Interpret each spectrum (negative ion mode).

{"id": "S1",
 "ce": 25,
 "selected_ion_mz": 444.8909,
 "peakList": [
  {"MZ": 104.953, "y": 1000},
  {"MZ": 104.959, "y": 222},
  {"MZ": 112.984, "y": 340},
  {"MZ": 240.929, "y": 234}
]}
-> Reads as inorganic or metal-containing ion. It comes off at 1225 s.

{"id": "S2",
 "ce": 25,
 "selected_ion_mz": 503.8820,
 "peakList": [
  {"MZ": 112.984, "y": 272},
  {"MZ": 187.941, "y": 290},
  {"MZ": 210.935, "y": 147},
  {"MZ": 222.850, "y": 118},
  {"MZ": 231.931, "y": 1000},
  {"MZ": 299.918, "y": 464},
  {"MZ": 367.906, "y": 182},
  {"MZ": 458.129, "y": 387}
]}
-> Reads as inorganic or metal-containing ion. It comes off at 1226 s.

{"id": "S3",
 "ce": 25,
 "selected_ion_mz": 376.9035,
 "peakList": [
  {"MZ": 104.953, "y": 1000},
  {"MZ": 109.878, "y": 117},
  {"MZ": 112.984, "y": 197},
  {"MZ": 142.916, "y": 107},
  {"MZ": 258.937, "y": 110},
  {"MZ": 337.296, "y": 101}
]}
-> Reads as inorganic or metal-containing ion. It comes off at 1228 s.

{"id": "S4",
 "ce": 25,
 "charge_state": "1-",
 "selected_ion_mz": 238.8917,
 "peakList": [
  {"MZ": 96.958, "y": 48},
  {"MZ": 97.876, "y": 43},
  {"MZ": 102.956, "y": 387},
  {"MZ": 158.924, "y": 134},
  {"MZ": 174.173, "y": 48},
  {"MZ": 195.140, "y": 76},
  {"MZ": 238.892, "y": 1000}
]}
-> Reads as inorganic or metal-containing ion. A better scan would help confirm this. It comes off at 1243 s.

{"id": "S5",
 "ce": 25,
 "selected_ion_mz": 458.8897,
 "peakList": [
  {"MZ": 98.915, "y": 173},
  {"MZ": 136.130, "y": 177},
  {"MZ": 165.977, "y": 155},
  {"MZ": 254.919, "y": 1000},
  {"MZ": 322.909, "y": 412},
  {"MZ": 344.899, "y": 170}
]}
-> Reads as inorganic or metal-containing ion. It comes off at 1257 s.

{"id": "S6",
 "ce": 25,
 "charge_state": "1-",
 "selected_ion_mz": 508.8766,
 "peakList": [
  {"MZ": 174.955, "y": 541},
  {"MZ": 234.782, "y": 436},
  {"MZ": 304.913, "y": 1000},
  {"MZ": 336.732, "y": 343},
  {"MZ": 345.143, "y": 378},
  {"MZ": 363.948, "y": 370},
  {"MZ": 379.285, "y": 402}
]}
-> Reads as inorganic or metal-containing ion. It comes off at 1285 s.

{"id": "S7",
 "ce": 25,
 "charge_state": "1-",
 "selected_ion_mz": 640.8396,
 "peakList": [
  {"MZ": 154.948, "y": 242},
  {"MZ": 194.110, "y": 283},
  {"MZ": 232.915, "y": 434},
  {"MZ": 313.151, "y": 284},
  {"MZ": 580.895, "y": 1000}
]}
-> Reads as inorganic or metal-containing ion. It comes off at 1350 s.

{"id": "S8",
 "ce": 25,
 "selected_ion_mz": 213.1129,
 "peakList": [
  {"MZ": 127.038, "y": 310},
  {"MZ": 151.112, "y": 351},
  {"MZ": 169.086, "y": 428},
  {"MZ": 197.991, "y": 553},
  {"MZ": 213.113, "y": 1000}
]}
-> Best ion formula, uncertain: C11H17O4-. A better scan would help confirm this. The spectrum may be mixed. It comes off at 1376 s.

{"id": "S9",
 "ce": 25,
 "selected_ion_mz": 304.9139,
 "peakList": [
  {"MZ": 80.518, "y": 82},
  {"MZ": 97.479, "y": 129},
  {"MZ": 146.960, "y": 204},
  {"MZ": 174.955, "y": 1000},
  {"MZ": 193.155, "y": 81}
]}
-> Reads as inorganic or metal-containing ion. A better scan would help confirm this. It comes off at 1411 s.

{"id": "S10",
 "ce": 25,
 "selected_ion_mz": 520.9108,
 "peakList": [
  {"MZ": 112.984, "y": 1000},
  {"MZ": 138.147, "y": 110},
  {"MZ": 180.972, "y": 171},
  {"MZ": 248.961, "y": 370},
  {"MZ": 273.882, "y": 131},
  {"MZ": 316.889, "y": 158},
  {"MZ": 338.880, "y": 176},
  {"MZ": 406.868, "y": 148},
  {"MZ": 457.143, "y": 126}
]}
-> Reads as inorganic or metal-containing ion. It comes off at 1440 s.

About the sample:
Organism or sample type: Homo sapiens
Mass spectrometer: Thermo Q Exactive Orbitrap
Run details: a blank or control run
Method: negative ion mode
Extract: methanol-chloroform lipid extraction
Medium: DMEM with 10% fetal bovine serum
Genotype: control shRNA (shNC)
Material: renal cancer cells
Strain: RCC4
Data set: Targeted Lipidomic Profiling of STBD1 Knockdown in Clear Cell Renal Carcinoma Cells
